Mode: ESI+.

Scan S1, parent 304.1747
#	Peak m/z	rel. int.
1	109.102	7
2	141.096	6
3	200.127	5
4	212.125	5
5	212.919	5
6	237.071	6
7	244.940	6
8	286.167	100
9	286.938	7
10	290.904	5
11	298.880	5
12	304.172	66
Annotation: Formula candidates: C14H26NO6+ 0.80. Top candidate: [M+H]+ of C14H25NO6. Assuming C14H26NO6+: main product ions: 286.167 C14H24NO5+, 200.127 C10H18NO3+, 109.102 C8H13+. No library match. Observed at 47 s.

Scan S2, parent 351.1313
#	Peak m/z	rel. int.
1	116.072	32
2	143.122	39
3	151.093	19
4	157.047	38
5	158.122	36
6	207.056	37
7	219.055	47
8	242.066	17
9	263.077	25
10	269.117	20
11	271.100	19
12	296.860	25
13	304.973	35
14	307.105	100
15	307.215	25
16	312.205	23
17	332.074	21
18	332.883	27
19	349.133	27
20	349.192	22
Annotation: Fragments with one fitting formula: 116.072 C5H10NO2+. Formula candidates: C18H18F3N2O2+ 0.08. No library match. Observed at 115 s.

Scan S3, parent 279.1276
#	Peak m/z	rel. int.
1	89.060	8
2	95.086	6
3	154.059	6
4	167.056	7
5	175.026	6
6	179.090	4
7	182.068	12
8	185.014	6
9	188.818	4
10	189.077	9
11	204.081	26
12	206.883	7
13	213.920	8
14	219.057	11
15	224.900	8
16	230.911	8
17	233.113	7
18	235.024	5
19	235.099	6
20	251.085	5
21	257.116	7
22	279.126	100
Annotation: Fragments with one fitting formula: 95.086 C7H11+, 89.060 C4H9O2+. No formula scored well. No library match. Observed at 153 s.

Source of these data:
Source: Homo sapiens
Instrument: maXis
Study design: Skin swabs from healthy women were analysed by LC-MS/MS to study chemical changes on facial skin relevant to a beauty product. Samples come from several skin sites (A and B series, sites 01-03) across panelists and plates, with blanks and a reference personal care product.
Method: C18 reverse phase, ESI positive, maXis
Clinical group: healthy
Material: facial skin swab
Extract: ethanol-water 1:1
Title: Shiseido skin samples
MassIVE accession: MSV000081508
